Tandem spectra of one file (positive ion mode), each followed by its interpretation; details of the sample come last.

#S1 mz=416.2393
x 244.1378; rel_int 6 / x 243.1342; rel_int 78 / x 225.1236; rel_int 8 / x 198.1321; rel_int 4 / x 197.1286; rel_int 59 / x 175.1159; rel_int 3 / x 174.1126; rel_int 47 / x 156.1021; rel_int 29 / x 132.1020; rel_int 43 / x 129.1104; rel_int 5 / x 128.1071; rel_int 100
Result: C19H34N3O7+; most likely C19H33N3O7 as [M+H]+. No structure assigned. It comes off at 2.2 min.
Annotated peaks: 128.1071 = C7H14NO+; 132.1020 = C6H14NO2+; 156.1021 = C8H14NO2+; 174.1126 = C8H16NO3+; 197.1286 = C10H17N2O2+; 225.1236 = C11H17N2O3+; 243.1342 = C11H19N2O4+

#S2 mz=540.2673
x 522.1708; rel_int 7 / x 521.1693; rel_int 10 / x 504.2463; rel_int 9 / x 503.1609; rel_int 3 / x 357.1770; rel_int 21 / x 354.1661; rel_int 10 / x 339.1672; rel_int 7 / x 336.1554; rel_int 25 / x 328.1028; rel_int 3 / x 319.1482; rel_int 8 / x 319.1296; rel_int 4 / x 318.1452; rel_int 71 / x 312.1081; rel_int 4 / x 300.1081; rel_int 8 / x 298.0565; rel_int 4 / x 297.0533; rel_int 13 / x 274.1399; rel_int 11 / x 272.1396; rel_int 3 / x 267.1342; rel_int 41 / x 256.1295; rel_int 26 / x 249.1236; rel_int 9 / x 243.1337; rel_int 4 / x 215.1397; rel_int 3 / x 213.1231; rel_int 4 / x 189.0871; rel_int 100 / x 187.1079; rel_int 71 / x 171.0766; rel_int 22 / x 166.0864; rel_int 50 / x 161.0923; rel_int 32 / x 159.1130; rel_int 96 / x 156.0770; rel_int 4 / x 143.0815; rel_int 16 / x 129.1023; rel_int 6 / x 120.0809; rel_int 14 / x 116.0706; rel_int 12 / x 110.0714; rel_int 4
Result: Tentative composition C24H38N5O9+. A better scan would help confirm this. It comes off at 2.2 min.
Annotated peaks: 116.0706 = C5H10NO2+; 120.0809 = C8H10N+; 129.1023 = C6H13N2O+; 143.0815 = C6H11N2O2+; 159.1130 = C7H15N2O2+; 161.0923 = C6H13N2O3+; 166.0864 = C9H12NO2+; 171.0766 = C7H11N2O3+; 187.1079 = C8H15N2O3+; 189.0871 = C7H13N2O4+; 243.1337 = C11H19N2O4+; 249.1236 = C13H17N2O3+; 256.1295 = C11H18N3O4+; 267.1342 = C13H19N2O4+; 274.1399 = C11H20N3O5+; 300.1081 = C13H18NO7+; 318.1452 = C16H20N3O4+; 336.1554 = C16H22N3O5+; 339.1672 = C15H23N4O5+; 354.1661 = C16H24N3O6+; 357.1770 = C15H25N4O6+; 504.2463 = C24H34N5O7+

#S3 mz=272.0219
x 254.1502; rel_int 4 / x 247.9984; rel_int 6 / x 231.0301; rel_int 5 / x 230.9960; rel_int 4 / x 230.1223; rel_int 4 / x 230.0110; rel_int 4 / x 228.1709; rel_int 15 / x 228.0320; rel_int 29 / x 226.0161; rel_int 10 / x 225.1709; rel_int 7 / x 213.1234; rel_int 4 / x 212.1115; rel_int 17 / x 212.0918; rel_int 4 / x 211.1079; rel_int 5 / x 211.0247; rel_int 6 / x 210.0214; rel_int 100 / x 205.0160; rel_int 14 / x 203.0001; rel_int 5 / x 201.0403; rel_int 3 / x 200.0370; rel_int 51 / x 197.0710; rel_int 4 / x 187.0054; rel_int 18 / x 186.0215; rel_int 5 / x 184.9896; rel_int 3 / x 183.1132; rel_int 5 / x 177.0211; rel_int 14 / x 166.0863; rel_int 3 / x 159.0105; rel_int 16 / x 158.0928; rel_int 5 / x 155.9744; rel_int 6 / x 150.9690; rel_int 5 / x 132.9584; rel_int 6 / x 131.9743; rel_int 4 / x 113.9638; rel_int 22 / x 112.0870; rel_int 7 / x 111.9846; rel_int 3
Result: Probably not a sample metabolite as such: iron adduct ion, FeC9H14NO5+. It comes off at 1.4 min.

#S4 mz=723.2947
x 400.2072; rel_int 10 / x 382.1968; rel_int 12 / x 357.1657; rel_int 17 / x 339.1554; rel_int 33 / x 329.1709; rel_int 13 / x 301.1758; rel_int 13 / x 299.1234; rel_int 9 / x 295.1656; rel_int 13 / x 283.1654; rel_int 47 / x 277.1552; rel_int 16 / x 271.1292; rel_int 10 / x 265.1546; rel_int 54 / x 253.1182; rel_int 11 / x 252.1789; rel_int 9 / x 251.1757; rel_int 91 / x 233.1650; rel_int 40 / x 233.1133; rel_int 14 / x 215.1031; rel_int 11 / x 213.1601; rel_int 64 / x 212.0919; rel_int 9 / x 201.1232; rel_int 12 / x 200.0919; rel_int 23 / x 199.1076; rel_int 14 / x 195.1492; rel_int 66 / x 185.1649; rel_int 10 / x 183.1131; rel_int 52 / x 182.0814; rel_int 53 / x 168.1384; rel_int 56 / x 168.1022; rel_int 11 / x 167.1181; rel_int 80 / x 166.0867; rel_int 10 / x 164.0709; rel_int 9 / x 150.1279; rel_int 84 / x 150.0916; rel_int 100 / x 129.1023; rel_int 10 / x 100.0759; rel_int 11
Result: Fragments with one fitting formula: 168.1384 C10H18NO+, 168.1022 C9H14NO2+, 167.1181 C9H15N2O+, 166.0867 C9H12NO2+, 150.1279 C10H16N+, 150.0916 C9H12NO+, 129.1023 C6H13N2O+, 100.0759 C5H10NO+. It comes off at 1.9 min.

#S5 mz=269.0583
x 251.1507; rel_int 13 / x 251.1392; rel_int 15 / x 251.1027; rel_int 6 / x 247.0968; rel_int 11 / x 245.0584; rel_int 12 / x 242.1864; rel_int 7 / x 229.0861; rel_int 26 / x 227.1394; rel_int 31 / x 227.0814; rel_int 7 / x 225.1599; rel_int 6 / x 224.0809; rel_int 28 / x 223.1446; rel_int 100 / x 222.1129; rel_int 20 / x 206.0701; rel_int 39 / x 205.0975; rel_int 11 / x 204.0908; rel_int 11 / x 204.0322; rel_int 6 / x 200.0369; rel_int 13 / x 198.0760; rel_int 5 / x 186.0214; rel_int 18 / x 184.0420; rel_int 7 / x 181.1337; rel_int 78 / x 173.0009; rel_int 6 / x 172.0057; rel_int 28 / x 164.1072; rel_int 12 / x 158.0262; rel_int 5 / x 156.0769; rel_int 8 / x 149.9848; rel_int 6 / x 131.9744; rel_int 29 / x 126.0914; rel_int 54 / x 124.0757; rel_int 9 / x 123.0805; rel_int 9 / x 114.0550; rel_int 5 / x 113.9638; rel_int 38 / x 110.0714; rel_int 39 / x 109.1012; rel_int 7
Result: Fragments with one fitting formula: 126.0914 C7H12NO+, 124.0757 C7H10NO+, 123.0805 C8H11O+, 114.0550 C5H8NO2+, 109.1012 C8H13+. It comes off at 2.1 min.

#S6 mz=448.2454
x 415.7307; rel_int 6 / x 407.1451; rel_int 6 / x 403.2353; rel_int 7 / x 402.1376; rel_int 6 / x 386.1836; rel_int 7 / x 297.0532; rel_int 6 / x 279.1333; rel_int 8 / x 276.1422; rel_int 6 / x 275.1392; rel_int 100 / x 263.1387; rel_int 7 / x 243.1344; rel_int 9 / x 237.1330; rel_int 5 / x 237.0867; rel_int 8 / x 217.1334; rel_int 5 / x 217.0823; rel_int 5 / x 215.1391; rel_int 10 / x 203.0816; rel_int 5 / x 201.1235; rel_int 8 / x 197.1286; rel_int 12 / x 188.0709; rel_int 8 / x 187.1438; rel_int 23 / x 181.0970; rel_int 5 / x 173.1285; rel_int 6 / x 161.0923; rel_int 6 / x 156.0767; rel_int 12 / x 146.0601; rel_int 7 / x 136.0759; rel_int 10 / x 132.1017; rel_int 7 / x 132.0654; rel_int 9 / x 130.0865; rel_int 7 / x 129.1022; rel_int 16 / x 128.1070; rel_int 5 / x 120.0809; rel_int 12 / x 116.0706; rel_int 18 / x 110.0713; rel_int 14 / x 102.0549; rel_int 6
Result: Fragments with one fitting formula: 173.1285 C8H17N2O2+, 161.0923 C6H13N2O3+, 156.0767 C6H10N3O2+, 136.0759 C8H10NO+, 132.1017 C6H14NO2+, 132.0654 C5H10NO3+, 130.0865 C6H12NO2+, 129.1022 C6H13N2O+, 128.1070 C7H14NO+, 120.0809 C8H10N+, 116.0706 C5H10NO2+, 110.0713 C5H8N3+, 102.0549 C4H8NO2+. It comes off at 2.2 min.

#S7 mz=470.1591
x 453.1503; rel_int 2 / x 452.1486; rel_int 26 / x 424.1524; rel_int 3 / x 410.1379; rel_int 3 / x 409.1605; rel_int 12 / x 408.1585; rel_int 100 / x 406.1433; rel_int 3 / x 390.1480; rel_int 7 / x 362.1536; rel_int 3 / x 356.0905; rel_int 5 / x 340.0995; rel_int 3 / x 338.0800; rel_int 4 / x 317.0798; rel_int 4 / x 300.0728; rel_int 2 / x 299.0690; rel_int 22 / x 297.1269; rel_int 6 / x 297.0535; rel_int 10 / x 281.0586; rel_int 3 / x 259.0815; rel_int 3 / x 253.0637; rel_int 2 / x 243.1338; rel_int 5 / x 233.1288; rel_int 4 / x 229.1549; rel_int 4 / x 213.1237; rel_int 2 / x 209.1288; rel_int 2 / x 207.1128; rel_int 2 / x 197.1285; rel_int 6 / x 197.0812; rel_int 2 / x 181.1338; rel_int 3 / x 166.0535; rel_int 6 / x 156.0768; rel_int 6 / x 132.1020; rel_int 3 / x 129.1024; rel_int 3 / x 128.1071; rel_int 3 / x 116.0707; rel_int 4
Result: Ranked ion formulas (unconfirmed): C20H28N3O8S+ (100% of fragment height). Top candidate: [M+H]+ of C20H27N3O8S. If C20H28N3O8S+: peaks explained: 452.1486 C20H26N3O7S+, 408.1585 C19H26N3O5S+, 390.1480 C19H24N3O4S+, 356.0905 C14H18N3O6S+, 317.0798 C12H17N2O6S+, 299.0690 C12H15N2O5S+, 297.1269 C14H21N2O3S+, 297.0535 C12H13N2O5S+, 243.1338 C11H19N2O4+, 197.1285 C10H17N2O2+, 166.0535 C5H12NO3S+, 156.0768 C6H10N3O2+. Mass differences fit H2O to 452.1486. It comes off at 2.2 min.

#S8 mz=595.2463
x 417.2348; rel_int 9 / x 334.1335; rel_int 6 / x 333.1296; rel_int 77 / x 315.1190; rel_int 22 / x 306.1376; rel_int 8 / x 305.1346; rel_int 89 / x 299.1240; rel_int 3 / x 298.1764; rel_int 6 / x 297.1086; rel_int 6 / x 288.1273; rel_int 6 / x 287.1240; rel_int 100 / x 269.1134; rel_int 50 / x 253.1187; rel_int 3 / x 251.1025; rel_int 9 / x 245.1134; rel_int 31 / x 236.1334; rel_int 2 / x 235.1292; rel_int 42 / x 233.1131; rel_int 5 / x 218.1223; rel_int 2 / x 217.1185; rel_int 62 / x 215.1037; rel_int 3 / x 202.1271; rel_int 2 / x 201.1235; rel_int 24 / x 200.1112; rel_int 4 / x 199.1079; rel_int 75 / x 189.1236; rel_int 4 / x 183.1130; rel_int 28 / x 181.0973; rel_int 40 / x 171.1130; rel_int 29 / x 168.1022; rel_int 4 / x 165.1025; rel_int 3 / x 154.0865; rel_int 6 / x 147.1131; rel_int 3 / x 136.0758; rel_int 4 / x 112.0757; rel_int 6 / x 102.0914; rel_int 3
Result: Ranked ion formulas (unconfirmed): C23H39N4O14+ (97% of fragment height). Fragments with one fitting formula: 171.1130 C8H15N2O2+, 154.0865 C8H12NO2+, 112.0757 C6H10NO+. It comes off at 1.5 min.

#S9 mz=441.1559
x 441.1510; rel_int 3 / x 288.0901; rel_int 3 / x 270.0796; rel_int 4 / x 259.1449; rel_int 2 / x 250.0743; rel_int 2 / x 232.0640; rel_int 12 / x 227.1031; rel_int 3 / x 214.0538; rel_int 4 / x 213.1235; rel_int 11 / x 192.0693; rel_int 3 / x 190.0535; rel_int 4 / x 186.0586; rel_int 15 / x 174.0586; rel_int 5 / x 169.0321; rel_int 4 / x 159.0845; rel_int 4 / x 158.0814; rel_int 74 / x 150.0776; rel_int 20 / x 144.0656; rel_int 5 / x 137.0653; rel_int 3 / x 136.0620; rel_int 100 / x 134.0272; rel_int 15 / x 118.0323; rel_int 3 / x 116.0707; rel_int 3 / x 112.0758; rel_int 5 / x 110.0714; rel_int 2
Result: Fragments with one fitting formula: 158.0814 C7H12NO3+, 150.0776 C6H8N5+, 136.0620 C5H6N5+, 112.0758 C6H10NO+. Possible markers: 136.0620 (protonated adenine). It comes off at 1.4 min.

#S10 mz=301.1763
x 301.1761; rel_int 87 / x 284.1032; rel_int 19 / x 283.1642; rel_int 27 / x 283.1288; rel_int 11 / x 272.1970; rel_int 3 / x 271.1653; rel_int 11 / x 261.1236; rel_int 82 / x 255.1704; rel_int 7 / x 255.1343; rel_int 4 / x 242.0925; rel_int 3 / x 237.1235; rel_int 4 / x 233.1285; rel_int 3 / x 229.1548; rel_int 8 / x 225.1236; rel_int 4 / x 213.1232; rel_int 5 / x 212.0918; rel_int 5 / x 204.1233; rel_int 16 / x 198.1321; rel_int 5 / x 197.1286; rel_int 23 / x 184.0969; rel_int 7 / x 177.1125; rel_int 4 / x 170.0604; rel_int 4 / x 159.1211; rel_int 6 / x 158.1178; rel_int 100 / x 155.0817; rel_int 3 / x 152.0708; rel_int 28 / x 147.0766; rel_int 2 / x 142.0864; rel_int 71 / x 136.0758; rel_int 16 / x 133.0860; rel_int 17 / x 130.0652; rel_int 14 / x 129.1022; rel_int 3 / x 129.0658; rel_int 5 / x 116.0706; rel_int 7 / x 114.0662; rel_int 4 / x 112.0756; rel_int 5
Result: C14H25N2O5+; most likely C14H24N2O5 as [M+H]+. No structure assigned. Likely class: Carboxylic acids and derivatives. It comes off at 1.6 min.
Annotated peaks: 112.0756 = C6H10NO+; 116.0706 = C5H10NO2+; 129.0658 = C5H9N2O2+; 130.0652 = C9H8N+; 133.0860 = C6H13O3+; 136.0758 = C8H10NO+; 142.0864 = C7H12NO2+; 152.0708 = C8H10NO2+; 158.1178 = C8H16NO2+; 170.0604 = C11H8NO+; 177.1125 = C8H17O4+; 184.0969 = C9H14NO3+; 197.1286 = C10H17N2O2+; 204.1233 = C9H18NO4+; 212.0918 = C10H14NO4+; 213.1232 = C10H17N2O3+; 229.1548 = C11H21N2O3+; 237.1235 = C12H17N2O3+; 255.1343 = C12H19N2O4+; 255.1704 = C13H23N2O3+; 271.1653 = C13H23N2O4+; 301.1761 = precursor

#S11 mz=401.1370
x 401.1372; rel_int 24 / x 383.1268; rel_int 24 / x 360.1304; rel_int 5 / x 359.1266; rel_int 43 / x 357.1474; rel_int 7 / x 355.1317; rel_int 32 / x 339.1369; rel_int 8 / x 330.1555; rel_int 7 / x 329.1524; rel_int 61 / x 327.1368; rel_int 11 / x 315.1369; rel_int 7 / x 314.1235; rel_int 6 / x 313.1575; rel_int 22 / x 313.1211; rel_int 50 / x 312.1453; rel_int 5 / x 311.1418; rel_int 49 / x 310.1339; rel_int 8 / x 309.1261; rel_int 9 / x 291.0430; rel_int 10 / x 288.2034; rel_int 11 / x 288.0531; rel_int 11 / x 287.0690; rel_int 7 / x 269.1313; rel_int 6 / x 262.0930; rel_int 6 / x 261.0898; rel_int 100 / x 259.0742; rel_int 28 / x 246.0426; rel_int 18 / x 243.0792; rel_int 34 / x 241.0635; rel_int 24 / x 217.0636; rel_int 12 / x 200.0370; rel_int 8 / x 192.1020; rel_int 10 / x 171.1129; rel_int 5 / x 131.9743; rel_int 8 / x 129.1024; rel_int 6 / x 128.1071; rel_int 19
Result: Probably not a sample metabolite as such: iron adduct ion, FeC16H29N2O6+. It comes off at 2.1 min.

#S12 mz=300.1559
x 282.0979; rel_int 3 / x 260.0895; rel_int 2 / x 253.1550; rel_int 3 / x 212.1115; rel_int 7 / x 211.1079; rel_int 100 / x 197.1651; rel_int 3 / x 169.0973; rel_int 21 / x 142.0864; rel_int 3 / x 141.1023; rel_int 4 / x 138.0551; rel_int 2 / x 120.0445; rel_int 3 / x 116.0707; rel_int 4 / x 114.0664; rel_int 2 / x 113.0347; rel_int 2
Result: C13H22N3O5+; most likely C13H21N3O5 as [M+H]+. No structure assigned. Likely class: Carboxylic acids and derivatives. It comes off at 1.8 min.
Annotated peaks: 141.1023 = C7H13N2O+; 169.0973 = C8H13N2O2+; 211.1079 = C10H15N2O3+

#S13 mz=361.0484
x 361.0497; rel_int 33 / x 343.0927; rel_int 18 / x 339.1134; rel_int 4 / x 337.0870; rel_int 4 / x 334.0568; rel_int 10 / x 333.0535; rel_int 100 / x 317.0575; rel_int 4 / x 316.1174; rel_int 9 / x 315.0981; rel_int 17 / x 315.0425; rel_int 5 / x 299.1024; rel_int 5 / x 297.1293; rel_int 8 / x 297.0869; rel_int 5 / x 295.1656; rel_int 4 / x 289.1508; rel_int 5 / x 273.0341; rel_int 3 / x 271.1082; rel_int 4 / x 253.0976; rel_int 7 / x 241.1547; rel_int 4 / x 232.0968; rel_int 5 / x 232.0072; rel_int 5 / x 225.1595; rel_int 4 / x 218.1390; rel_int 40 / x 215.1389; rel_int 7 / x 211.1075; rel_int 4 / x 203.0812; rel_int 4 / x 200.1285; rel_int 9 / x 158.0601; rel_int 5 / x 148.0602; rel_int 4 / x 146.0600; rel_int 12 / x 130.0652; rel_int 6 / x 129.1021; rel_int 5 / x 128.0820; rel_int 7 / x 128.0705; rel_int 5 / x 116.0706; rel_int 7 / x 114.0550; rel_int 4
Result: Mass differences fit CO to 333.0535. Fragments with one fitting formula: 130.0652 C9H8N+, 128.0820 C5H10N3O+, 116.0706 C5H10NO2+. It comes off at 1.6 min.

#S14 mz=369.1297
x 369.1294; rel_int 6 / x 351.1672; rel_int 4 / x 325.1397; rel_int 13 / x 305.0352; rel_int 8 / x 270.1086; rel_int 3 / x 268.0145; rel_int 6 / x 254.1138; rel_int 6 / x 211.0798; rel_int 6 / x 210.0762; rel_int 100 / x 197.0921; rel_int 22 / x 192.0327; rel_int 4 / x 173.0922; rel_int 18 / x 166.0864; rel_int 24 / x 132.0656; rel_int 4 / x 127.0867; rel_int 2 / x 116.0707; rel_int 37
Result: Tentative composition C16H21N2O8+. It comes off at 1.5 min.
Annotated peaks: 116.0707 = C5H10NO2+; 132.0656 = C5H10NO3+; 166.0864 = C9H12NO2+; 173.0922 = C7H13N2O3+; 197.0921 = C9H13N2O3+; 210.0762 = C10H12NO4+; 325.1397 = C15H21N2O6+; 369.1294 = precursor

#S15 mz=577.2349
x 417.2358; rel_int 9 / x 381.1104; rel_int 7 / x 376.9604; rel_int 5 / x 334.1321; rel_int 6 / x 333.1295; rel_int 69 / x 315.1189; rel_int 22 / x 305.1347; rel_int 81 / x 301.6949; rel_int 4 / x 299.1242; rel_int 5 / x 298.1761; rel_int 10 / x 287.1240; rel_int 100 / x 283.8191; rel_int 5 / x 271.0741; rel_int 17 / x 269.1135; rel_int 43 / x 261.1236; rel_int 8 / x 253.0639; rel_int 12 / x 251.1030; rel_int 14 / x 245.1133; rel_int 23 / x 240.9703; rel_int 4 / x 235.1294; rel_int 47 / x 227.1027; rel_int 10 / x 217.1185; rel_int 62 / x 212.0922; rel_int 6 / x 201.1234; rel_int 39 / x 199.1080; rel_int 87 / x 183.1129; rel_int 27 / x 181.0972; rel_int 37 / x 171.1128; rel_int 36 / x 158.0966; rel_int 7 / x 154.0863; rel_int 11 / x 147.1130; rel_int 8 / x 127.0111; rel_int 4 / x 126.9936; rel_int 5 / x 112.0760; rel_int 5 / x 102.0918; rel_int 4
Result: Ranked ion formulas (unconfirmed): C23H37N4O13+ (100% of fragment height). Fragments with one fitting formula: 171.1128 C8H15N2O2+, 158.0966 C11H12N+, 154.0863 C8H12NO2+, 147.1130 C6H15N2O2+. It comes off at 1.5 min.

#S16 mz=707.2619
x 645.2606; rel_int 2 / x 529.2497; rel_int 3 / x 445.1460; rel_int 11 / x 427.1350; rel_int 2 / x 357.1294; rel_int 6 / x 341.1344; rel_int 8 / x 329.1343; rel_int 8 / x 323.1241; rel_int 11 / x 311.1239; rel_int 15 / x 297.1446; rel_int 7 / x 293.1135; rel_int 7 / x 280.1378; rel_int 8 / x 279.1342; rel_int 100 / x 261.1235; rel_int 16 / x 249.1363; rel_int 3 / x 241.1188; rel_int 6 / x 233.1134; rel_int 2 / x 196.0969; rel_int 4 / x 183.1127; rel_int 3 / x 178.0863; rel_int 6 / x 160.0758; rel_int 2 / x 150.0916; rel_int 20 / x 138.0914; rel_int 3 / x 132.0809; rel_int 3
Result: Ranked ion formulas (unconfirmed): C28H43N4O17+ (100% of fragment height). Fragments with one fitting formula: 150.0916 C9H12NO+. It comes off at 1.7 min.

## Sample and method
Source: Chitinophaga sp. YR627
Instrument: Q Exactive
Preparation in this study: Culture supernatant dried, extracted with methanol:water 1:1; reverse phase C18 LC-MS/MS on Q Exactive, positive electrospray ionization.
Strain: Chitinophaga sp. YR627
Extract: methanol-water (1:1)
Medium: R2A
Material: culture supernatant
Method: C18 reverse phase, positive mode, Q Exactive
Study: Populus trees 153 microbial isolates
